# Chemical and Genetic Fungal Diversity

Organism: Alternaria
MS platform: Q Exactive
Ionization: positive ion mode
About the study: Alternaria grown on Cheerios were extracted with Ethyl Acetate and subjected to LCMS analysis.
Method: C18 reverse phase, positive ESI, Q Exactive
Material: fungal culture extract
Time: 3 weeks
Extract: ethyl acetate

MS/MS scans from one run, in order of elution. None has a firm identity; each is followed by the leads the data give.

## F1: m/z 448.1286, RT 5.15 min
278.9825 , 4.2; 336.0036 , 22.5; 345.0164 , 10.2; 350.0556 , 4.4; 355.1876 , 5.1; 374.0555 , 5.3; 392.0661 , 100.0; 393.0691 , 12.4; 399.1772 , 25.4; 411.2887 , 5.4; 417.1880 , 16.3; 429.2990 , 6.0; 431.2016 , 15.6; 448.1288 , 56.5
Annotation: Reads as metal adduct ion.

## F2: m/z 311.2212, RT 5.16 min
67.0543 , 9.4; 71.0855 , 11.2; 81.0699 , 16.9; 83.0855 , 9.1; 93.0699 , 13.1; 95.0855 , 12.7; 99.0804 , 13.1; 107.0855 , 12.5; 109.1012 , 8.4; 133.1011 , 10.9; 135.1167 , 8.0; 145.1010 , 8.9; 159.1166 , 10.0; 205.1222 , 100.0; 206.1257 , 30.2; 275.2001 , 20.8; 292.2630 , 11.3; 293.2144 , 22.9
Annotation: The ion is C18H31O4+.

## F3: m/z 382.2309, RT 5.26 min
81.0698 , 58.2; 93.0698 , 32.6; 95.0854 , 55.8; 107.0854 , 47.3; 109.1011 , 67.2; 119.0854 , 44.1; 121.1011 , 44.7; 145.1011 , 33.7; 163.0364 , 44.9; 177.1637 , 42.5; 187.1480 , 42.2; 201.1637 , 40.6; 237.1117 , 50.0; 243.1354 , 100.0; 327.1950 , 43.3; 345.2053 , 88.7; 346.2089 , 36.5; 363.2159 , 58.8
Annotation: Tentative composition C21H33O6+. What was isolated is the M+1 isotope of that ion.

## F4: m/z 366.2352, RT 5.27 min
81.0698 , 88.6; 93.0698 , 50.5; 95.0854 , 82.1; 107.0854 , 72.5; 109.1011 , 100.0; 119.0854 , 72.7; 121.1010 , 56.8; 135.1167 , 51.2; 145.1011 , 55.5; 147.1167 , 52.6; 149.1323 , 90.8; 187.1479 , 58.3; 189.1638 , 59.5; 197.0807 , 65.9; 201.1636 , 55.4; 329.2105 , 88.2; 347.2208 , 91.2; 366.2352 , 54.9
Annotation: The ion is C21H33O5+. What was isolated is the M+1 isotope of that ion.

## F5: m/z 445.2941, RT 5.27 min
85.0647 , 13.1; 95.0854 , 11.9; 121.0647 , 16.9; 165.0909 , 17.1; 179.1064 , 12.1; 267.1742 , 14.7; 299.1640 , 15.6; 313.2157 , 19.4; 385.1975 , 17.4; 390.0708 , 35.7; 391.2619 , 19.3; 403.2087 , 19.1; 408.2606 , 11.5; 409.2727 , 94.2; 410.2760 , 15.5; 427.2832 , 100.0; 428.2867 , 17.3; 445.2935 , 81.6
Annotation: Ion C27H41O5+, likely [M+H]+ of C27H40O5; structure open.
Peak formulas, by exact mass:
- 85.0647 C5H9O+
- 95.0854 C7H11+
- 121.0647 C8H9O+
- 165.0909 C10H13O2+
- 179.1064 C11H15O2+
- 267.1742 C19H23O+
- 299.1640 C19H23O3+
- 313.2157 C21H29O2+
- 391.2619 C27H35O2+
- 409.2727 C27H37O3+
- 427.2832 C27H39O4+
- 445.2935 C27H41O5+ (precursor)

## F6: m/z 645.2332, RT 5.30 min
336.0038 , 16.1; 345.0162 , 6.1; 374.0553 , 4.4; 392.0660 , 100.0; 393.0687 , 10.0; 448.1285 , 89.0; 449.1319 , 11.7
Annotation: Tentative composition C33H39O13+. What was isolated is the M+2 isotope of that ion.

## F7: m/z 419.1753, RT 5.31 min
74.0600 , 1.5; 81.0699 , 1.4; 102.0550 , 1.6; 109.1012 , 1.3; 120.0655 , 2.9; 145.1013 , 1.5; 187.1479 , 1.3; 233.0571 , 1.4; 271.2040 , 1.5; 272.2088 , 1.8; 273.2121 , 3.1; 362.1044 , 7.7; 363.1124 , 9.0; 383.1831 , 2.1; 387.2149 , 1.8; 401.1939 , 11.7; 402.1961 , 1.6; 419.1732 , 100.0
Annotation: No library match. Formula: undetermined. Mass differences fit C4H8 to 363.1124. By mass alone: 145.1013 C11H13+, 120.0655 C4H10NO3+, 109.1012 C8H13+, 102.0550 C4H8NO2+, 81.0699 C6H9+, 74.0600 C3H8NO+.

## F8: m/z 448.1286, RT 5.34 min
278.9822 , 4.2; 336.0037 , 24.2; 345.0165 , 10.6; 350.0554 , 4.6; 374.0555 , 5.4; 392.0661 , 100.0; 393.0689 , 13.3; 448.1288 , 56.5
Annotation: Reads as metal adduct ion.

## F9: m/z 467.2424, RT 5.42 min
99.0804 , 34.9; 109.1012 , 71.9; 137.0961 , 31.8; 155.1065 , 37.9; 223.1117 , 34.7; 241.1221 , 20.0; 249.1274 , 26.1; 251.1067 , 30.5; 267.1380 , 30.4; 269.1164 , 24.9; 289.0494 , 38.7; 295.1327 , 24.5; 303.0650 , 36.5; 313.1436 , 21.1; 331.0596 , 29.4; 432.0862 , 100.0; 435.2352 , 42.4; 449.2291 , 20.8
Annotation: Tentative composition C28H35O6+.
Peak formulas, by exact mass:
- 99.0804 C6H11O+
- 109.1012 C8H13+
- 137.0961 C9H13O+
- 155.1065 C9H15O2+
- 223.1117 C16H15O+
- 241.1221 C16H17O2+
- 249.1274 C18H17O+
- 251.1067 C17H15O2+
- 267.1380 C18H19O2+
- 269.1164 C17H17O3+
- 295.1327 C19H19O3+
- 313.1436 C19H21O4+

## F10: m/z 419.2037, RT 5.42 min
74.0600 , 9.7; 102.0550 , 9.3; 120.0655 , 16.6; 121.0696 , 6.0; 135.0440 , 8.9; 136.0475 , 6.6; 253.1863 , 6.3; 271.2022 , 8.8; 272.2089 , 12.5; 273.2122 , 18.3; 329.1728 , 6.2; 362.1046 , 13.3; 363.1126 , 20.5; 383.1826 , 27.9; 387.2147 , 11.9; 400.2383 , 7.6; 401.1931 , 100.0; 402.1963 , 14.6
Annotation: Ion C21H32NaO7+, likely [M+Na]+ of C21H32O7; structure open.
Peak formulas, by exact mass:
- 135.0440 C8H7O2+
- 271.2022 C17H28NaO+
- 329.1728 C18H26NaO4+
- 401.1931 C21H30NaO6+

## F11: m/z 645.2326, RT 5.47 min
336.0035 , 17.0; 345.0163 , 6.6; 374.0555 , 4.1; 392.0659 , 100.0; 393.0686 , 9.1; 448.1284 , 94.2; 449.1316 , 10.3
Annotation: Tentative composition C33H39O13+. What was isolated is the M+2 isotope of that ion.

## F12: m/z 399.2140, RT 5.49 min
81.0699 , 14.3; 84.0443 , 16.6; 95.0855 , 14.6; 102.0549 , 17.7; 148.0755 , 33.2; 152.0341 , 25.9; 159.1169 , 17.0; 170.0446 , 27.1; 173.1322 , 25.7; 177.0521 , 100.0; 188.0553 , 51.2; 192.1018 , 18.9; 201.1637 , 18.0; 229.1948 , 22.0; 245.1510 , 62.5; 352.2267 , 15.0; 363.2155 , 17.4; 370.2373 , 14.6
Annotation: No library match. Formula: undetermined. By mass alone: 173.1322 C13H17+, 170.0446 C7H8NO4+, 159.1169 C12H15+, 102.0549 C4H8NO2+, 95.0855 C7H11+, 84.0443 C4H6NO+, 81.0699 C6H9+. Often a marker: 84.0443 (glutamate or glutamine fragment); isomers are possible.

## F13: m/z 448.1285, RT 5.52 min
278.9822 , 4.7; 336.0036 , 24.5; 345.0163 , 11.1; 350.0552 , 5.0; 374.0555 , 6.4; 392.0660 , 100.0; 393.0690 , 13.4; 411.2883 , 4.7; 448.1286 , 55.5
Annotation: Reads as metal adduct ion.

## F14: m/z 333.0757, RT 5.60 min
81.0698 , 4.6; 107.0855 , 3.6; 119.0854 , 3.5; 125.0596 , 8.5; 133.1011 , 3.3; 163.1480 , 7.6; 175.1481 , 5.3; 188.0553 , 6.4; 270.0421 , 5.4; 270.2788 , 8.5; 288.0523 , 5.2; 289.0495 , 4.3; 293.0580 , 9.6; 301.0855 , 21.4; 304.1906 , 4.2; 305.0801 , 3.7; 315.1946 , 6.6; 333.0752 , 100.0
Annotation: The ion is C20H13O5+. This scan alone may not settle the call.

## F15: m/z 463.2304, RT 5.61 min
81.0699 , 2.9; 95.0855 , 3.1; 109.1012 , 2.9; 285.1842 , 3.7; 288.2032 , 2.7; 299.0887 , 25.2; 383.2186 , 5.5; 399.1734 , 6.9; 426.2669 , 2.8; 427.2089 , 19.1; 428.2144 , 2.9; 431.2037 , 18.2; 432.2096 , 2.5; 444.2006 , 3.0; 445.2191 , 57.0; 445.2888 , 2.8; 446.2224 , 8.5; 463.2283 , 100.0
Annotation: Tentative composition C23H36NaO8+. This scan alone may not settle the call.
Peak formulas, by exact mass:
- 81.0699 C6H9+
- 95.0855 C7H11+
- 109.1012 C8H13+
- 285.1842 C19H25O2+
- 383.2186 C22H32NaO4+
- 431.2037 C22H32NaO7+
- 445.2191 C23H34NaO7+
- 463.2283 C23H36NaO8+ (precursor)

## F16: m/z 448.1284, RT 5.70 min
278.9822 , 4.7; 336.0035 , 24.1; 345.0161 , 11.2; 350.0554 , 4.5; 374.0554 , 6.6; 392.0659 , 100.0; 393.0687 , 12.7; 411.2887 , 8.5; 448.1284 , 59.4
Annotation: Reads as metal adduct ion.

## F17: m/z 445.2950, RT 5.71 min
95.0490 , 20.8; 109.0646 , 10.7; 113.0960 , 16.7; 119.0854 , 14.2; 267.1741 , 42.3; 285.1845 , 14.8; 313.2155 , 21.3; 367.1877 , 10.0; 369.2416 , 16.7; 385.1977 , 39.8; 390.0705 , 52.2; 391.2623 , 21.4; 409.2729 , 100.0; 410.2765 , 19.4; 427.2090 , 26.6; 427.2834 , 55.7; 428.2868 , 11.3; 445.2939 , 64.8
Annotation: Ion C27H41O5+, likely [M+H]+ of C27H40O5; structure open. This scan alone may not settle the call.
Peak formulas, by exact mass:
- 95.0490 C6H7O+
- 109.0646 C7H9O+
- 113.0960 C7H13O+
- 119.0854 C9H11+
- 267.1741 C19H23O+
- 285.1845 C19H25O2+
- 313.2155 C21H29O2+
- 369.2416 C24H33O3+
- 391.2623 C27H35O2+
- 409.2729 C27H37O3+
- 427.2834 C27H39O4+
- 445.2939 C27H41O5+ (precursor)

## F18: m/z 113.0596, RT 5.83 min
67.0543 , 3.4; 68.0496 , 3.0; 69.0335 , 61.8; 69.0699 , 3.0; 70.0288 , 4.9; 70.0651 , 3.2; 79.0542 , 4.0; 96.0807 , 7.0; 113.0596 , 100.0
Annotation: [M+H-H2O]+ of C6H10O3; best candidate, uncertain: (Hydroxyethyl)methacrylate, C=C(C)C(=O)OCCO.
Chance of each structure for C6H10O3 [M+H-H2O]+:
- (Hydroxyethyl)methacrylate, C=C(C)C(=O)OCCO, p=0.67
- not listed, p=0.33
Peak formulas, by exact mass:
- 67.0543 C5H7+
- 69.0335 C4H5O+
- 69.0699 C5H9+
- 113.0596 C6H9O2+ (precursor)

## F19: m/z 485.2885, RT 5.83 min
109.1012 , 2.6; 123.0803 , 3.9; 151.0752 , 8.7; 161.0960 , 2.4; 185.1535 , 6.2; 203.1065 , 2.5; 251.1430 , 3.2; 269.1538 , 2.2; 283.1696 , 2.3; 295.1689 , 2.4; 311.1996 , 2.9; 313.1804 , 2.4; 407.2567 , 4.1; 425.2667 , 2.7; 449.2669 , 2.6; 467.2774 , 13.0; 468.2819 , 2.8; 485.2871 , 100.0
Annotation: Tentative composition C27H42NaO6+. This scan alone may not settle the call.
Peak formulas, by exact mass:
- 109.1012 C8H13+
- 123.0803 C8H11O+
- 151.0752 C9H11O2+
- 161.0960 C11H13O+
- 185.1535 C11H21O2+
- 203.1065 C13H15O2+
- 251.1430 C18H19O+
- 269.1538 C18H21O2+
- 283.1696 C19H23O2+
- 311.1996 C21H27O2+
- 313.1804 C20H25O3+
- 425.2667 C25H38NaO4+
- 467.2774 C27H40NaO5+
- 485.2871 C27H42NaO6+ (precursor)

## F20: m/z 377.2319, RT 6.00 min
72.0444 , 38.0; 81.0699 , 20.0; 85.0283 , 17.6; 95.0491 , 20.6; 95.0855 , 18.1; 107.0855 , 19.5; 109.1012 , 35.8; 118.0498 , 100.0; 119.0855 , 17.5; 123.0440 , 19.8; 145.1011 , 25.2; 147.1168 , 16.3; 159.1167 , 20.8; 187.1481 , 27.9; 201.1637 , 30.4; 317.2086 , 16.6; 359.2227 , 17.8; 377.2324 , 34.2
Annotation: Ion C22H33O5+, likely [M+H]+ of C22H32O5; structure open.
Peak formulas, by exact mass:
- 81.0699 C6H9+
- 85.0283 C4H5O2+
- 95.0491 C6H7O+
- 95.0855 C7H11+
- 107.0855 C8H11+
- 109.1012 C8H13+
- 119.0855 C9H11+
- 123.0440 C7H7O2+
- 145.1011 C11H13+
- 147.1168 C11H15+
- 159.1167 C12H15+
- 187.1481 C14H19+
- 201.1637 C15H21+
- 359.2227 C22H31O4+
- 377.2324 C22H33O5+ (precursor)

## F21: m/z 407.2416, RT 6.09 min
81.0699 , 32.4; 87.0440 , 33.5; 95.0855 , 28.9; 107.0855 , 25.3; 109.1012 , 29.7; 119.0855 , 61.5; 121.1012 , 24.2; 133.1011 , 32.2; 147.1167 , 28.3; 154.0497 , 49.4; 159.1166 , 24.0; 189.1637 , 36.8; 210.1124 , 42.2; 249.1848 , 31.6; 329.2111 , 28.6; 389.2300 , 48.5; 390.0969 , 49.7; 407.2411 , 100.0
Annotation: Ion C23H35O6+, likely [M+H]+ of C23H34O6; structure open. This scan alone may not settle the call.
Peak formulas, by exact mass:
- 81.0699 C6H9+
- 87.0440 C4H7O2+
- 95.0855 C7H11+
- 107.0855 C8H11+
- 109.1012 C8H13+
- 119.0855 C9H11+
- 133.1011 C10H13+
- 147.1167 C11H15+
- 159.1166 C12H15+
- 189.1637 C14H21+
- 249.1848 C16H25O2+
- 329.2111 C21H29O3+
- 407.2411 C23H35O6+ (precursor)

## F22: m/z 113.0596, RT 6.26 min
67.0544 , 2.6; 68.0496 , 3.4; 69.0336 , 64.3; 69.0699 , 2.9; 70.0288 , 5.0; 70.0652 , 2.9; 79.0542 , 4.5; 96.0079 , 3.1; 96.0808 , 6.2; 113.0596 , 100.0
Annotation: [M+H-H2O]+ of C6H10O3; best candidate, uncertain: (Hydroxyethyl)methacrylate, C=C(C)C(=O)OCCO.
Chance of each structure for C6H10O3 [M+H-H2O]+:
- (Hydroxyethyl)methacrylate, C=C(C)C(=O)OCCO, p=0.67
- not listed, p=0.33
Peak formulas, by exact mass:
- 67.0544 C5H7+
- 69.0336 C4H5O+
- 69.0699 C5H9+
- 113.0596 C6H9O2+ (precursor)

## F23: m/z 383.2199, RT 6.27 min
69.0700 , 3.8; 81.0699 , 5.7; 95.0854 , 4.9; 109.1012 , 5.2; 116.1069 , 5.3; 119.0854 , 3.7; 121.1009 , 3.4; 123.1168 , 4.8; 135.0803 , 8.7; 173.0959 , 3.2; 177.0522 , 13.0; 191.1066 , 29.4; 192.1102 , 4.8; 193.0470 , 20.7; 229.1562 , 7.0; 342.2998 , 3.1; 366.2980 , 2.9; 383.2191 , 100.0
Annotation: Tentative composition C22H32NaO4+.
Peak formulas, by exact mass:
- 69.0700 C5H9+
- 81.0699 C6H9+
- 95.0854 C7H11+
- 109.1012 C8H13+
- 119.0854 C9H11+
- 123.1168 C9H15+
- 135.0803 C9H11O+
- 173.0959 C12H13O+
- 177.0522 C8H10NaO3+
- 191.1066 C12H15O2+
- 193.0470 C8H10NaO4+
- 229.1562 C14H22NaO+
- 383.2191 C22H32NaO4+ (precursor)

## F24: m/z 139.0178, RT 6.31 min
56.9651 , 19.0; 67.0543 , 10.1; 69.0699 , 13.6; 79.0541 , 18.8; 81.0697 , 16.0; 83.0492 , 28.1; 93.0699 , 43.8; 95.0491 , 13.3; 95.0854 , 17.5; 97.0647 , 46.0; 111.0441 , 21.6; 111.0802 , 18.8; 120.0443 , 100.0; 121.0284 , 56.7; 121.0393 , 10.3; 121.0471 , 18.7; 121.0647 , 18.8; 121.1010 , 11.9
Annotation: Reads as calcium adduct ion (CaC4H7N2O+). This scan alone may not settle the call.

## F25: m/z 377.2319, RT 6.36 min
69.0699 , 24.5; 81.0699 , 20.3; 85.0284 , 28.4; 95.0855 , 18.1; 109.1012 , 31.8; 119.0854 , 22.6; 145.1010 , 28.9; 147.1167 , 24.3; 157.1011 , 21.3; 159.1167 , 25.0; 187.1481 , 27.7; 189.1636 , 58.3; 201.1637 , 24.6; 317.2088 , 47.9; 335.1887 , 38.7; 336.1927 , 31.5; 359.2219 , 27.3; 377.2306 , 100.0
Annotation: Tentative composition C22H33O5+.
Peak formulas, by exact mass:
- 69.0699 C5H9+
- 81.0699 C6H9+
- 85.0284 C4H5O2+
- 95.0855 C7H11+
- 109.1012 C8H13+
- 119.0854 C9H11+
- 145.1010 C11H13+
- 147.1167 C11H15+
- 157.1011 C12H13+
- 159.1167 C12H15+
- 187.1481 C14H19+
- 189.1636 C14H21+
- 201.1637 C15H21+
- 336.1927 C19H28O5+•
- 359.2219 C22H31O4+
- 377.2306 C22H33O5+ (precursor)
